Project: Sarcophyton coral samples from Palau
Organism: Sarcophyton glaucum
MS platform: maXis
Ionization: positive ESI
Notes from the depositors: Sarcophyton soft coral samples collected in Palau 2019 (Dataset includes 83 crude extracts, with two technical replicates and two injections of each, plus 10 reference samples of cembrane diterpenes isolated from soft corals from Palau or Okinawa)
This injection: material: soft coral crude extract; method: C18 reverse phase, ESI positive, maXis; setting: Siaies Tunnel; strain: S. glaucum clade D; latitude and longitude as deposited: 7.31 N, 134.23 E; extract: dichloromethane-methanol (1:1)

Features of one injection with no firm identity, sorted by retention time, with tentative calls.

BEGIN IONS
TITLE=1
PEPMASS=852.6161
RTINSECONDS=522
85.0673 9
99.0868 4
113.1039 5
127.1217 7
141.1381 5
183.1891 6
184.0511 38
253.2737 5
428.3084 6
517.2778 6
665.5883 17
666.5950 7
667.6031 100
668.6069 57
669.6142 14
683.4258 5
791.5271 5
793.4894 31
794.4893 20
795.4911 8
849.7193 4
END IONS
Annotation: Best ion formula, uncertain: C48H87NO9P+.
Peak assignments: m/z 683.4258 C37H64O9P+ (loss of C11H23N) | m/z 667.6031 C45H79O3+ (loss of C3H8NO6P) | m/z 666.5950 C41H81NO3P+ (loss of C7H6O6) | m/z 665.5883 C45H77O3+ (loss of C3H10NO6P) | m/z 184.0511 C12H8O2+•

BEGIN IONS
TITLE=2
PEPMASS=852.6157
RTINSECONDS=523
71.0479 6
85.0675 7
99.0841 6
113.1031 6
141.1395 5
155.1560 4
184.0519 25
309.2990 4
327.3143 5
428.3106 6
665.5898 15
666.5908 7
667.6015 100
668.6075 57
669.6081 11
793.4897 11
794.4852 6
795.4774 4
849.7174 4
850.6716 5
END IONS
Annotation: Best ion formula, uncertain: C48H87NO9P+.
Peak assignments: m/z 667.6015 C45H79O3+ (loss of C3H8NO6P)

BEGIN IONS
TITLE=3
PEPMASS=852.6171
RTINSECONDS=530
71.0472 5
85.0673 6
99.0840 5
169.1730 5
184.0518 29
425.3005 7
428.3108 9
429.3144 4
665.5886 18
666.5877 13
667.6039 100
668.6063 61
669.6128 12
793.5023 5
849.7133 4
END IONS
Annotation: Best ion formula, uncertain: C48H87NO9P+.
Peak assignments: m/z 667.6039 C45H79O3+ (loss of C3H8NO6P) | m/z 665.5886 C45H77O3+ (loss of C3H10NO6P) | m/z 429.3144 C31H41O+

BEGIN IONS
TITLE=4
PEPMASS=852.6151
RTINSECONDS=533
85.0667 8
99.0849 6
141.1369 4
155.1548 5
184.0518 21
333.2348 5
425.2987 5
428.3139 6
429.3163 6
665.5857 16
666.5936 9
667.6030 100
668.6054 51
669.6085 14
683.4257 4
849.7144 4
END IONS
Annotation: Best ion formula, uncertain: C48H87NO9P+.
Peak assignments: m/z 667.6030 C45H79O3+ (loss of C3H8NO6P) | m/z 666.5936 C41H81NO3P+ (loss of C7H6O6) | m/z 429.3163 C31H41O+ | m/z 428.3139 C20H47NO6P+

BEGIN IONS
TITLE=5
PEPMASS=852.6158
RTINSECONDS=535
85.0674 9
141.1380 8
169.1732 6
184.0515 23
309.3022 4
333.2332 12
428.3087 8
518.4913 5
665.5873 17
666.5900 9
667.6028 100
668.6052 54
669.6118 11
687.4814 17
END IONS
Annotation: Best ion formula, uncertain: C48H87NO9P+.
Peak assignments: m/z 667.6028 C45H79O3+ (loss of C3H8NO6P) | m/z 665.5873 C45H77O3+ (loss of C3H10NO6P) | m/z 518.4913 C34H64NO2+

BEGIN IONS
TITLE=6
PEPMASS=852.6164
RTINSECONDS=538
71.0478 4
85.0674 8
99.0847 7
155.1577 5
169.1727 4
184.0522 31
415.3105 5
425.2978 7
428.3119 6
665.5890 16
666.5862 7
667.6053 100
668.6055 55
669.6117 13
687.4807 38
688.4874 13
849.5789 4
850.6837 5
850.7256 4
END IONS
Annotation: Best ion formula, uncertain: C48H87NO9P+.

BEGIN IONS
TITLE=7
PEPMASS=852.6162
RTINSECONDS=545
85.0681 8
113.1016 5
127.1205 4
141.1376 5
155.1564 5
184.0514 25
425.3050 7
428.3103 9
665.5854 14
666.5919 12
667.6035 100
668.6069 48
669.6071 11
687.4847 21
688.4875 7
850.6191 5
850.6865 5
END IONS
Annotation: Best ion formula, uncertain: C48H87NO9P+.
Peak assignments: m/z 667.6035 C45H79O3+ (loss of C3H8NO6P) | m/z 425.3050 C28H41O3+

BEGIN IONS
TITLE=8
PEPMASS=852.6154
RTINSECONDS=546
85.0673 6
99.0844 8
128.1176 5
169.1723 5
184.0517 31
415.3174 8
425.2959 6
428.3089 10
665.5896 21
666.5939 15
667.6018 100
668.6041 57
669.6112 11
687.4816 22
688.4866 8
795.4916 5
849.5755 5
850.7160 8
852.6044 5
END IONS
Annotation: Best ion formula, uncertain: C48H87NO9P+.
Peak assignments: m/z 852.6044 precursor | m/z 667.6018 C45H79O3+ (loss of C3H8NO6P) | m/z 666.5939 C41H81NO3P+ (loss of C7H6O6)

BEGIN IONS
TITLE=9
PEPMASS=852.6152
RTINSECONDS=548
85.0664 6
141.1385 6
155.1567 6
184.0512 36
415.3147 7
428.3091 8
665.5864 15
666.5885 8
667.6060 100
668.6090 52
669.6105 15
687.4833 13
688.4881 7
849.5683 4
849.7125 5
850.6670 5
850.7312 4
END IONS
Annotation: Best ion formula, uncertain: C48H87NO9P+.

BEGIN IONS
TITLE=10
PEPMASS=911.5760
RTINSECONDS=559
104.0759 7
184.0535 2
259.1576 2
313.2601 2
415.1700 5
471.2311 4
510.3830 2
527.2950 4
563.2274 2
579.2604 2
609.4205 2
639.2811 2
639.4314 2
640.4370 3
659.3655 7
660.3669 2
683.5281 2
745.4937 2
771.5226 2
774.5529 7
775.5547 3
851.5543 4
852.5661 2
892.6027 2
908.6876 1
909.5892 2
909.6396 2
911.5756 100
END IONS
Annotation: Neutral losses: C2H4O2 to 851.5543.

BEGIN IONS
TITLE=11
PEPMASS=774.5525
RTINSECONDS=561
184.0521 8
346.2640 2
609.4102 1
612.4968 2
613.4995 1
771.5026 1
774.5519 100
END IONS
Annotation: Probably HexCer 37:4;O3, C43H77NO9, as [M+Na]+. A better scan would help confirm this.
Peak assignments: m/z 774.5519 precursor | m/z 612.4968 C37H67NNaO4+ (loss of C6H10O5) | m/z 184.0521 C12H8O2+•

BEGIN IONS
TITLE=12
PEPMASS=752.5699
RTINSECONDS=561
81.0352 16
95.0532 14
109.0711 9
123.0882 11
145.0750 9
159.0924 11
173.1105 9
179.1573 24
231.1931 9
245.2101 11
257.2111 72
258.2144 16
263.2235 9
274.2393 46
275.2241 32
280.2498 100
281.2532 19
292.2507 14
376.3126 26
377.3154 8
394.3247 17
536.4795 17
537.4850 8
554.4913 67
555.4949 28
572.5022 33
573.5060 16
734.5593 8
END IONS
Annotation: Best ion formula, uncertain: C43H78NO9+. This ion alone may not settle the call.

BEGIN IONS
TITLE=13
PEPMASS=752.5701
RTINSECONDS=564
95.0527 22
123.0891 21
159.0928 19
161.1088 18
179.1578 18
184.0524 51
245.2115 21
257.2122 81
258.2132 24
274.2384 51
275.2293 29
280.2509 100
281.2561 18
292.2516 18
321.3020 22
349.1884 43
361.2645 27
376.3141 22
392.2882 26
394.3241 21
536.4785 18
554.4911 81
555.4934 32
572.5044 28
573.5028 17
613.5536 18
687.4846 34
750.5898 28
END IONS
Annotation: Best ion formula, uncertain: C43H78NO9+.

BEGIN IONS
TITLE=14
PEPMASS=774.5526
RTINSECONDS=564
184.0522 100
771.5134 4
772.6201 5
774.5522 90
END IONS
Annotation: A weak lead: HexCer 37:4;O3, C43H77NO9, [M+Na]+. A better scan would help confirm this.
Peak assignments: m/z 774.5522 precursor | m/z 184.0522 C12H8O2+•

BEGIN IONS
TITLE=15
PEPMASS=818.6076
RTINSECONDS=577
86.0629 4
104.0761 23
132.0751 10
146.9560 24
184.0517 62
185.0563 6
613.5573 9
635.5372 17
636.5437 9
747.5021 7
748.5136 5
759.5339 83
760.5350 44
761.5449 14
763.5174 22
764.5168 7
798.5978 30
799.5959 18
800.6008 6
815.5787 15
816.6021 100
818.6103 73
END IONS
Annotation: Neutral losses: HF to 798.5978, C3H9N to 759.5339.

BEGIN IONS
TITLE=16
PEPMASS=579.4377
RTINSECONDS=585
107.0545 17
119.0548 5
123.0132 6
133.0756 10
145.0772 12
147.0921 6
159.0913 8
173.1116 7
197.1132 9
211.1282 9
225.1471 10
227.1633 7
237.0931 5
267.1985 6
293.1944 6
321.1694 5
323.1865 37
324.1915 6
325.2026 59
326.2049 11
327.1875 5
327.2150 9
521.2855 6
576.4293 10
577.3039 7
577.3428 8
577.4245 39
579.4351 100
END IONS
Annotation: No annotation.

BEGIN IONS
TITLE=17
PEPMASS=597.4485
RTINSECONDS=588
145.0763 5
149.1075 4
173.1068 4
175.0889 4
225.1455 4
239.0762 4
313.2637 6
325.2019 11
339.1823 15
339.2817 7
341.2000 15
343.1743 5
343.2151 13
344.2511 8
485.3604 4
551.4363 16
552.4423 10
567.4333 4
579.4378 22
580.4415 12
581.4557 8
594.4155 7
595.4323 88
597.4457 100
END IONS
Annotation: Neutral losses: H2O to 579.4378. Small ions: 145.0763 C9H9N2+.

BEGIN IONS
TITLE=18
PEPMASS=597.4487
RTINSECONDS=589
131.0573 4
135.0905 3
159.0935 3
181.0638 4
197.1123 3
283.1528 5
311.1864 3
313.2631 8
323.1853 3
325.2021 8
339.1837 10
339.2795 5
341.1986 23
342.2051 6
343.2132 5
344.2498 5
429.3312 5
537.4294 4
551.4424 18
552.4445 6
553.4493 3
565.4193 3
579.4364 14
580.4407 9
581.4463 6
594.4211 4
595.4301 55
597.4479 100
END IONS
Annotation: Neutral losses: H2O to 579.4364, CH2O2 to 551.4424.

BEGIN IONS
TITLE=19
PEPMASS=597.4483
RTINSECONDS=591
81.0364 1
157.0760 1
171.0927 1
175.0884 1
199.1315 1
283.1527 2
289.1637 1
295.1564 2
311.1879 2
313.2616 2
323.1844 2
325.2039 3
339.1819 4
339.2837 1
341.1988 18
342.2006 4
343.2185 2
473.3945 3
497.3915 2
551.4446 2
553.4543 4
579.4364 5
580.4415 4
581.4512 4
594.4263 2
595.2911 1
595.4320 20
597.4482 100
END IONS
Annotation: Neutral losses: H2O to 579.4364. Small ions: 157.0760 C10H9N2+.
